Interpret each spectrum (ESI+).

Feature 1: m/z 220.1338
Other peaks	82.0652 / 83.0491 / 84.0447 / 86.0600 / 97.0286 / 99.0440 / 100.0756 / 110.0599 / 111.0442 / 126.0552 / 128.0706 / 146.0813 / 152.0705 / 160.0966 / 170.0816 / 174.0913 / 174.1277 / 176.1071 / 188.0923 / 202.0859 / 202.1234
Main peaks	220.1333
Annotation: Low-mass fragments fit 174.1277 C12H16N+, 152.0705 C8H10NO2+, 128.0706 C6H10NO2+, 126.0552 C6H8NO2+, 111.0442 C6H7O2+, 110.0599 C6H8NO+, 100.0756 C5H10NO+, 99.0440 C5H7O2+, 97.0286 C5H5O2+, 86.0600 C4H8NO+, 84.0447 C4H6NO+, 83.0491 C5H7O+, 82.0652 C5H8N+. Commonly read as 84.0447 (glutamate or glutamine fragment), though other structures fit. Formula: undetermined. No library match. Observed at 1.2 min.

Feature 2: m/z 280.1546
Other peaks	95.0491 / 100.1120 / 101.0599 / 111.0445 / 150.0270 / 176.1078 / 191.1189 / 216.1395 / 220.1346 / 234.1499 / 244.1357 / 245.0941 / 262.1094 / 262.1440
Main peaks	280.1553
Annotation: Low-mass fragments fit 111.0445 C6H7O2+, 101.0599 C5H9O2+, 100.1120 C6H14N+, 95.0491 C6H7O+. Formula: undetermined. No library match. Observed at 1.2 min.

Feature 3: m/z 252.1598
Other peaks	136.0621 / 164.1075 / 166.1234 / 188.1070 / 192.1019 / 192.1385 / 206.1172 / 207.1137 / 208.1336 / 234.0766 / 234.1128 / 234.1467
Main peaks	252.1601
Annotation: Low-mass fragments fit 166.1234 C10H16NO+. Formula: undetermined. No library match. Observed at 1.2 min.

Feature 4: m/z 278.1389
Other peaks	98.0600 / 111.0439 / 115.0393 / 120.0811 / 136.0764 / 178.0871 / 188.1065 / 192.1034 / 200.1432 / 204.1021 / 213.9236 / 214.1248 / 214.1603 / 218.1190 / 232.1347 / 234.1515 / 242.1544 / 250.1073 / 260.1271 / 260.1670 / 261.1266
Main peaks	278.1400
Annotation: Low-mass fragments fit 136.0764 C8H10NO+, 120.0811 C8H10N+, 115.0393 C5H7O3+, 111.0439 C6H7O2+, 98.0600 C5H8NO+. Commonly read as 136.0764 (tyrosine immonium), 120.0811 (phenylalanine immonium), though other structures fit. Formula: undetermined. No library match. Observed at 1.2 min.

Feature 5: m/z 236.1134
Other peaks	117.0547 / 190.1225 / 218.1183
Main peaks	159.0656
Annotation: Low-mass fragments fit 159.0656 C7H11O4+. Formula: undetermined. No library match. Observed at 1.3 min.

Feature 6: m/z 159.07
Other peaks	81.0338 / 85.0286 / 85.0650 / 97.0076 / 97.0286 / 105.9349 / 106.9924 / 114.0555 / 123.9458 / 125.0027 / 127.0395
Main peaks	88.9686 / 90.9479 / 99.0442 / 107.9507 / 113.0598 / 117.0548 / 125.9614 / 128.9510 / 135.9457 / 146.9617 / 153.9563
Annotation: Likely inorganic or metal-containing ion. A better scan would help confirm this. Confidence 0.78. Observed at 1.3 min.

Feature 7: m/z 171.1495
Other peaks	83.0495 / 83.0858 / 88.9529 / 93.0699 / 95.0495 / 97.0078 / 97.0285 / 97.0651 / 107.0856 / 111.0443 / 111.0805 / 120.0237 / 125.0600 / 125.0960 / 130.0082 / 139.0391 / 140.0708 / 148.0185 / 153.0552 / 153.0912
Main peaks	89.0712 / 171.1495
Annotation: Low-mass fragments fit 97.0651 C6H9O+, 89.0712 C3H9N2O+, 83.0858 C6H11+, 83.0495 C5H7O+. Formula: undetermined. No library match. Observed at 1.3 min.

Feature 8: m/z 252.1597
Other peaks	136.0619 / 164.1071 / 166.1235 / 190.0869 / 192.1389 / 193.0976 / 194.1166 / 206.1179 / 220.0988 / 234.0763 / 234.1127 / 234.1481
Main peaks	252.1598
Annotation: Low-mass fragments fit 166.1235 C10H16NO+, 164.1071 C10H14NO+. Formula: undetermined. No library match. Observed at 1.3 min.

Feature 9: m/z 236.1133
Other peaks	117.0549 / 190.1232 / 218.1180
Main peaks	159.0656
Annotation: Low-mass fragments fit 159.0656 C7H11O4+. Formula: undetermined. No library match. Observed at 1.3 min.

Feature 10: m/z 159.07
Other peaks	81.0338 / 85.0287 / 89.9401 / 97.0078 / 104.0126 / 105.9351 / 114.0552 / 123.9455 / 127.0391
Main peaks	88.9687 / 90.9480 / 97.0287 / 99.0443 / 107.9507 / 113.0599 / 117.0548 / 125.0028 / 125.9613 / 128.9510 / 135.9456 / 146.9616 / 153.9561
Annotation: Likely inorganic or metal-containing ion. A better scan would help confirm this. Confidence 0.78. Observed at 1.4 min.

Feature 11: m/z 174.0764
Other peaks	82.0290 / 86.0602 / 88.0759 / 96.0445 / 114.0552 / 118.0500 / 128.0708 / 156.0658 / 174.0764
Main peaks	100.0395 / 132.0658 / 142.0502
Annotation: Low-mass fragments fit 156.0658 C7H10NO3+, 142.0502 C6H8NO3+, 132.0658 C5H10NO3+, 128.0708 C6H10NO2+, 114.0552 C5H8NO2+, 100.0395 C4H6NO2+, 96.0445 C5H6NO+. Formula: undetermined. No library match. Observed at 1.4 min.

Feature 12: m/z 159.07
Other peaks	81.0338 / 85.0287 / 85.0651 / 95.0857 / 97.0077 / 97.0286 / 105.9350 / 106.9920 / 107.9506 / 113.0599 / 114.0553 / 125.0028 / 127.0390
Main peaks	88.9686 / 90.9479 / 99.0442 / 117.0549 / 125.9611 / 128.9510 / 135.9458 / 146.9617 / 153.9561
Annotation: Likely inorganic or metal-containing ion. A better scan would help confirm this. Confidence 0.78. Observed at 1.4 min.

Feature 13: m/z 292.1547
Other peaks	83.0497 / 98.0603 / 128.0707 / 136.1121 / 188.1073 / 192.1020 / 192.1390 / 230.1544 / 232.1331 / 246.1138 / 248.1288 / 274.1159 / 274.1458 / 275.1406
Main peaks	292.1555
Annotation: Low-mass fragments fit 136.1121 C9H14N+, 128.0707 C6H10NO2+, 98.0603 C5H8NO+, 83.0497 C5H7O+. Formula: undetermined. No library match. Observed at 1.5 min.

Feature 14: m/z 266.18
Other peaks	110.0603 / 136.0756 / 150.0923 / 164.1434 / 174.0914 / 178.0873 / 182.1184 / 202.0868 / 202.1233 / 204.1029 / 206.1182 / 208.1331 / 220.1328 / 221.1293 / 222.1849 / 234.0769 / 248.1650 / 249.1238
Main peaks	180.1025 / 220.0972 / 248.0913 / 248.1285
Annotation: Ion formula probably C11H25N2O5+. What was isolated is the M+1 isotope of that ion. Observed at 1.5 min.

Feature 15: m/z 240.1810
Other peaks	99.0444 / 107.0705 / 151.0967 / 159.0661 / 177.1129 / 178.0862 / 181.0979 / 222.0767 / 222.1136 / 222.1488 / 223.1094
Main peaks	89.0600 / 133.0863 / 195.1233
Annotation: Low-mass fragments fit 151.0967 C6H15O4+, 107.0705 C4H11O3+. Formula: undetermined. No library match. Observed at 1.5 min.

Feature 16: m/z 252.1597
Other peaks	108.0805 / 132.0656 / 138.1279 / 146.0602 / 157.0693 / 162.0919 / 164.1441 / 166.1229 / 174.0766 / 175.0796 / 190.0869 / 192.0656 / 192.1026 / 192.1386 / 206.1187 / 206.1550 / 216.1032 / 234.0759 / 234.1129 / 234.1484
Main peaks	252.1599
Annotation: Low-mass fragments fit 166.1229 C10H16NO+, 164.1441 C11H18N+, 138.1279 C9H16N+, 132.0656 C5H10NO3+. Formula: undetermined. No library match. Observed at 1.5 min.

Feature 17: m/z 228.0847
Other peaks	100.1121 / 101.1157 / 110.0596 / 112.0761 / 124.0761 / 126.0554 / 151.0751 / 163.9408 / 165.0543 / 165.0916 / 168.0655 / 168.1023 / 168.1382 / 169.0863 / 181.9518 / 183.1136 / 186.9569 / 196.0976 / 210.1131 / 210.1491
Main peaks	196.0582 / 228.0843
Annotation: Formula: undetermined. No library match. Observed at 1.5 min.

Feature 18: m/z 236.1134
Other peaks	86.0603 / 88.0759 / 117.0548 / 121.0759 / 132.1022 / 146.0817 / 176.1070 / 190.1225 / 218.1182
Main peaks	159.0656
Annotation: Low-mass fragments fit 159.0656 C7H11O4+, 146.0817 C6H12NO3+, 88.0759 C4H10NO+. Formula: undetermined. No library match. Observed at 1.5 min.

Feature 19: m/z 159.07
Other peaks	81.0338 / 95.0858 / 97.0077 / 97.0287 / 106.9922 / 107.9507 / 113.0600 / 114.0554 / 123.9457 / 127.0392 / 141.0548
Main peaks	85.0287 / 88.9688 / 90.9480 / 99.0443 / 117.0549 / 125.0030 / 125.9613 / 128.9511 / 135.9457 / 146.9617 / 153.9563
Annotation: Likely inorganic or metal-containing ion. A better scan would help confirm this. Confidence 0.78. Observed at 1.5 min.

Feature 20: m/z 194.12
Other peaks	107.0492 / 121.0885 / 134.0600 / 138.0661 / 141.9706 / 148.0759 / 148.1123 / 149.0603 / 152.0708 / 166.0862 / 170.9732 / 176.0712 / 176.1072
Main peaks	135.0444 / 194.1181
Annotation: Formula: undetermined. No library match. Observed at 1.5 min.

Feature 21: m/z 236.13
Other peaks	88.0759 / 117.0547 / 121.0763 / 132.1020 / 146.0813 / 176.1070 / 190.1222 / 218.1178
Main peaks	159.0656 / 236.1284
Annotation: Low-mass fragments fit 88.0759 C4H10NO+. Formula: undetermined. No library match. Observed at 1.6 min.

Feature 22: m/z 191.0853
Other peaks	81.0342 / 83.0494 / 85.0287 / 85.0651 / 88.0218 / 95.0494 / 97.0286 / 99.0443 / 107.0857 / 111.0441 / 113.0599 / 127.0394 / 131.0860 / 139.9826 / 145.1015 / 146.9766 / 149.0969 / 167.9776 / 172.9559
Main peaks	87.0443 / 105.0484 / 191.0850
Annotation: Low-mass fragments fit 99.0443 C5H7O2+, 87.0443 C4H7O2+, 85.0287 C4H5O2+. Formula: undetermined. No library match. Observed at 1.6 min.

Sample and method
Source given for the study: environmental samples
MS platform: Q Exactive
Study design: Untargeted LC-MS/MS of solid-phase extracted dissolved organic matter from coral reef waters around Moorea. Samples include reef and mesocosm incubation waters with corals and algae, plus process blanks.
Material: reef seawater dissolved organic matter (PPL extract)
Extract: solid-phase extraction (PPL)
Setting: coral reef, Moorea
Data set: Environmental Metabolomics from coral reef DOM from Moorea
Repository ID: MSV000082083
